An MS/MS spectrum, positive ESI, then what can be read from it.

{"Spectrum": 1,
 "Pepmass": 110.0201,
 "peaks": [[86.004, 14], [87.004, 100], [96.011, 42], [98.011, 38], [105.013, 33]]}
Probably not a sample metabolite as such: magnesium adduct ion, MgC2H4N3O+. A better scan would help confirm this. tR 11.0 min.

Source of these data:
MS platform: maXis
Study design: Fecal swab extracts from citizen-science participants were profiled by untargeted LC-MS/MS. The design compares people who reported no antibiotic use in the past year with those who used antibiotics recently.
Method: RP C18 LC-MS/MS positive, maXis qTOF
Run type: blank
Dataset: AMG 500 antibiotics 09222016
